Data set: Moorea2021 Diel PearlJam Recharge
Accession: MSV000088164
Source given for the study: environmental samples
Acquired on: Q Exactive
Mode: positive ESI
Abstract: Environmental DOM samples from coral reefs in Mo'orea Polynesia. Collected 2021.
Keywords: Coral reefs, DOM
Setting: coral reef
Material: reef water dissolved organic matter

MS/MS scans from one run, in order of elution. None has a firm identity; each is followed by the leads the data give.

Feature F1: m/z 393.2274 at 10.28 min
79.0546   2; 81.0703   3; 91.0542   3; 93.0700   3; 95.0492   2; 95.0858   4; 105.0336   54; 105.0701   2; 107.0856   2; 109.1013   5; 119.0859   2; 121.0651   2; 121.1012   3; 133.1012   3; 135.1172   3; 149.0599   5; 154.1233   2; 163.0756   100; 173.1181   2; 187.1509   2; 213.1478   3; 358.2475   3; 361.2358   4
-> Fragments: 163.0756 C10H11O2+, 109.1013 C8H13+, 105.0336 C7H5O+. Best ion formula, uncertain: C22H33O6+. (p = 0.80)

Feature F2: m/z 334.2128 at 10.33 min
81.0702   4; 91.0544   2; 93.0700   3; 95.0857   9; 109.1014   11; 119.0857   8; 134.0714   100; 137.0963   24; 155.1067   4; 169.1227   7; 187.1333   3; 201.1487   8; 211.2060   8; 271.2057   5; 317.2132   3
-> Assigned ions: 137.0963 C9H13O+, 134.0714 C7H8N3+. Best ion formula, uncertain: C18H28N3O3+. (p = 0.62)

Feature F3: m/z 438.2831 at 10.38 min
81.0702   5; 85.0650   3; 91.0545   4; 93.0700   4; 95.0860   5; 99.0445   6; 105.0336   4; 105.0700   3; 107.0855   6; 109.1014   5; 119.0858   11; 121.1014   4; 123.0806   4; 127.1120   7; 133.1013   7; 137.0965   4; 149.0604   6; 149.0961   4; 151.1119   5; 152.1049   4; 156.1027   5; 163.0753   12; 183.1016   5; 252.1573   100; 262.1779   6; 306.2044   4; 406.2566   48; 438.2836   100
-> Mass differences fit CH4O to 406.2566. By mass alone: 133.1013 C10H13+, 127.1120 C8H15O+, 119.0858 C9H11+. Ranked ion formulas (unconfirmed): C22H41NNaO6+, score 0.10. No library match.

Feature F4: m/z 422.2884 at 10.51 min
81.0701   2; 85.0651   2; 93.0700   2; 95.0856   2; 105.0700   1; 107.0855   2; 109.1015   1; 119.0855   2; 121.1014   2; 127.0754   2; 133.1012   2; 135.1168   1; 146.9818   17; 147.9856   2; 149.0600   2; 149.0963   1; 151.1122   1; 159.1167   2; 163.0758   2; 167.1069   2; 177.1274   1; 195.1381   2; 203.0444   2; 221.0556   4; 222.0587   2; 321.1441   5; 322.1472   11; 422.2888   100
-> Best ion formula, uncertain: C22H41NNaO5+. This ion alone may not settle the call.

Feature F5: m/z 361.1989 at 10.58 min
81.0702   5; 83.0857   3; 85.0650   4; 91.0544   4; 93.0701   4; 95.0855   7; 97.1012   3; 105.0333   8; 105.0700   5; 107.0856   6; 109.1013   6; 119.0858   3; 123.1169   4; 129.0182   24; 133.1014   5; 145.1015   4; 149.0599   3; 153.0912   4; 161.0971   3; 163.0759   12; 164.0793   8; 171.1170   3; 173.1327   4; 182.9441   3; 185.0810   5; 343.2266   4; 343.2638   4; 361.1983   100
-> Main product ions: 163.0759 C10H11O2+, 129.0182 C5H5O4+, 105.0333 C7H5O+, 95.0855 C7H11+. Best ion formula, uncertain: C19H30NaO5+. (p = 0.60)

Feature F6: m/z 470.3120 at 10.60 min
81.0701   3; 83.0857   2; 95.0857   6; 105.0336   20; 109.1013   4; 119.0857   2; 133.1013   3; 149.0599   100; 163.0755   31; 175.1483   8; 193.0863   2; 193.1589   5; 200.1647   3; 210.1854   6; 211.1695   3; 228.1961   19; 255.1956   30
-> Fragments: 255.1956 C15H27O3+, 163.0755 C10H11O2+, 149.0599 C9H9O2+. Ion C25H44NO7+, likely [M+NH4]+ of C25H40O7; structure open. (p = 0.84)

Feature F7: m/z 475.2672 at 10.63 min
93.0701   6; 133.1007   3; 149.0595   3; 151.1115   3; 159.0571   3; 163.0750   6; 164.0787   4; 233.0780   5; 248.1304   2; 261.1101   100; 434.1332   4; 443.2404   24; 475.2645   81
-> Mass differences fit CH4O to 443.2404. Fragments: 443.2404 C24H36NaO6+, 261.1101 C13H18NaO4+, 163.0750 C10H11O2+, 93.0701 C7H9+. Best ion formula, uncertain: C25H40NaO7+. (p = 0.86)

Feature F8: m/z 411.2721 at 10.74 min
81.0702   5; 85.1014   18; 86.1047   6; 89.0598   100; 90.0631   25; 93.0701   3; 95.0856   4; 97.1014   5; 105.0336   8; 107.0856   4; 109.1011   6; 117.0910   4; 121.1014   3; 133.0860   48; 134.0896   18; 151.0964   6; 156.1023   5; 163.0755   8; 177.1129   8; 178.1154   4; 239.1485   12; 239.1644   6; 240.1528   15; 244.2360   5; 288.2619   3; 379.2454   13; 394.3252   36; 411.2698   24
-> Mass differences fit CH4O to 379.2454. Ion C21H40NaO6+, likely [M+Na]+ of C21H40O6; structure open. This ion alone may not settle the call. (p = 0.80)

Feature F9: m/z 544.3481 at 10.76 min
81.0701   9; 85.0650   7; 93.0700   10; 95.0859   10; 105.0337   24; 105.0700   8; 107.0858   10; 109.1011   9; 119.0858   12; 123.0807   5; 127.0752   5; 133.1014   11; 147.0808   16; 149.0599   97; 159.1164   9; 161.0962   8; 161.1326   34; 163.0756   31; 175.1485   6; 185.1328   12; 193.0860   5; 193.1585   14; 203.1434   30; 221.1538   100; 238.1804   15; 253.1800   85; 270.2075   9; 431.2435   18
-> Main product ions: 253.1800 C15H25O3+, 221.1538 C14H21O2+, 203.1434 C14H19O+, 163.0756 C10H11O2+, 161.1326 C12H17+, 149.0599 C9H9O2+. Ion C28H50NO9+, likely [M+NH4]+ of C28H46O9; structure open. (p = 0.81)

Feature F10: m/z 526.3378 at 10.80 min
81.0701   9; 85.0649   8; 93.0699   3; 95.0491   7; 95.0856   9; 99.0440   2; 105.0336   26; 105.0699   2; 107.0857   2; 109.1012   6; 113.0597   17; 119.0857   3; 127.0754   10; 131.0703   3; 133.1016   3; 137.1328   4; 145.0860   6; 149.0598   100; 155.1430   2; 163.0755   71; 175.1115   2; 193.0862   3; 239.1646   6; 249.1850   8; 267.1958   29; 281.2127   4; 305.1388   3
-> Fragments: 267.1958 C16H27O3+, 163.0755 C10H11O2+, 149.0598 C9H9O2+, 127.0754 C7H11O2+, 113.0597 C6H9O2+, 105.0336 C7H5O+. Best ion formula, uncertain: C28H48NO8+. (p = 0.85)

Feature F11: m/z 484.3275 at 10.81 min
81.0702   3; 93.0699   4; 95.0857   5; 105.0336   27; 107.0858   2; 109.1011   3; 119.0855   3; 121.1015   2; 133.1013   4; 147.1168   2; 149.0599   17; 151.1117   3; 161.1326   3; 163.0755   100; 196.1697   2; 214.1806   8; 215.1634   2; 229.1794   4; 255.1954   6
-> Main product ions: 163.0755 C10H11O2+, 149.0599 C9H9O2+, 105.0336 C7H5O+. Best ion formula, uncertain: C26H46NO7+. (p = 0.83)

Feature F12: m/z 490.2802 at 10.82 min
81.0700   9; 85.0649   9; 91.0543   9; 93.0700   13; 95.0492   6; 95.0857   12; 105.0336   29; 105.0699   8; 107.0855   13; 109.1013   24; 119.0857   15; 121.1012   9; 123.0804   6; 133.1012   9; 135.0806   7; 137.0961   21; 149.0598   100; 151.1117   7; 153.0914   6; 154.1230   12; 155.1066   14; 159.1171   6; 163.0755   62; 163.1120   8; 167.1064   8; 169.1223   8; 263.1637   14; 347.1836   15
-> Main product ions: 163.0755 C10H11O2+, 149.0598 C9H9O2+, 137.0961 C9H13O+, 119.0857 C9H11+, 109.1013 C8H13+, 105.0336 C7H5O+. Best ion formula, uncertain: C27H40NO7+. (p = 0.84).
Candidates for C27H39NO7 [M+H]+, with the chance of each: Isomigrastatin, COC1C=CCCC=CC(=O)OC(C(C)=CC(C)C(=O)CCCC2CC(=O)N=C(O)C2)C(C)C1O (0.19) | none of these (0.81)

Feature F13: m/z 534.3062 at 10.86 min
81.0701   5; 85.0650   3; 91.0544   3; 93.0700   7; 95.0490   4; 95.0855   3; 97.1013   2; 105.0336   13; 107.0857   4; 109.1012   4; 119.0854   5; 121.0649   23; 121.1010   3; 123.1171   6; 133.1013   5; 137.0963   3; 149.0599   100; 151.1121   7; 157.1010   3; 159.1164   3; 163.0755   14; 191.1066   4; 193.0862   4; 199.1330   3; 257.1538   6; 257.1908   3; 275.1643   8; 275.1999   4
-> Main product ions: 163.0755 C10H11O2+, 149.0599 C9H9O2+, 121.0649 C8H9O+, 105.0336 C7H5O+. Best ion formula, uncertain: C29H44NO8+. (p = 0.58)

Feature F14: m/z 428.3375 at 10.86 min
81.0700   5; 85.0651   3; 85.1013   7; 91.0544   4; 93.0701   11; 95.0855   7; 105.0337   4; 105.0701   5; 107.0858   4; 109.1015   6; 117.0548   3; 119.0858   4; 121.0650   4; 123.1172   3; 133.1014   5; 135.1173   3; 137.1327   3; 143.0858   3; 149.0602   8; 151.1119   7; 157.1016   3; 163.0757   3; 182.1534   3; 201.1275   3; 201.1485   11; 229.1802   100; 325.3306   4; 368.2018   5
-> Fragments: 229.1802 C13H25O3+, 201.1485 C11H21O3+. Best ion formula, uncertain: C24H46NO5+. (p = 0.88)

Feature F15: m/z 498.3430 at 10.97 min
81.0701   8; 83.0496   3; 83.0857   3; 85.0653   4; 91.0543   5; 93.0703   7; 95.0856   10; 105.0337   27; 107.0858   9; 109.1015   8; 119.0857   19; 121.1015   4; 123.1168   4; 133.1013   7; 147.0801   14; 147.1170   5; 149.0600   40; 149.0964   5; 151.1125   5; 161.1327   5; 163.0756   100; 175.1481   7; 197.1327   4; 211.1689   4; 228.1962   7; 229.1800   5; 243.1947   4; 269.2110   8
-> Main product ions: 163.0756 C10H11O2+, 149.0600 C9H9O2+, 105.0337 C7H5O+. Best ion formula, uncertain: C27H48NO7+. (p = 0.87)

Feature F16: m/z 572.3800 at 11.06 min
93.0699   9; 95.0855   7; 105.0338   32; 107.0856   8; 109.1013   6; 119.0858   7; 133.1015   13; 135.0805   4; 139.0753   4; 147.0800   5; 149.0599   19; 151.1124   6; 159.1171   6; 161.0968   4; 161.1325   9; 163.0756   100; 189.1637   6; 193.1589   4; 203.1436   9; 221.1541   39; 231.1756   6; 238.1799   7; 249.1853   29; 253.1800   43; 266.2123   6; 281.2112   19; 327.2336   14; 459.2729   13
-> Ranked ion formulas (unconfirmed): C30H54NO9+, score 0.79. Under C30H54NO9+: peaks explained: 253.1800 C15H25O3+, 221.1541 C14H21O2+, 163.0756 C10H11O2+, 105.0338 C7H5O+. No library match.

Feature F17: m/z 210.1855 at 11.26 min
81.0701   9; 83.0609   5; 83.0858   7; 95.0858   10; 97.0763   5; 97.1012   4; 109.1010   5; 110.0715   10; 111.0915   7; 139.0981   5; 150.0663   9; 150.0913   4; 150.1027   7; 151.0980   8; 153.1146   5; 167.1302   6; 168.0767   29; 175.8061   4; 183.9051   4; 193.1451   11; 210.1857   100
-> Ion formula C13H24NO+; adduct and structure open. This ion alone may not settle the call.

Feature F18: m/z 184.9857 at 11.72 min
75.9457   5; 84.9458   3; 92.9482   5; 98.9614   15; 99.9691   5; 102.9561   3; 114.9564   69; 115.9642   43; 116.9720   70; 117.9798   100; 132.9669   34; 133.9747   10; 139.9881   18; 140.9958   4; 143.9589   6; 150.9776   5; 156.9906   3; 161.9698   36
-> Likely inorganic or metal-containing ion. (p = 0.80)

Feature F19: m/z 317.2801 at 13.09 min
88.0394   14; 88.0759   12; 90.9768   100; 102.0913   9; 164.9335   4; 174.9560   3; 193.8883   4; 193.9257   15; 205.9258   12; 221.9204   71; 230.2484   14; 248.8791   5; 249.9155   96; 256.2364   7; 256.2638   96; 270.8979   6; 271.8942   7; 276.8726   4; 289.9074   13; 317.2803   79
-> By mass alone: 102.0913 C5H12NO+, 88.0759 C4H10NO+, 88.0394 C3H6NO2+. No confident formula. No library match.
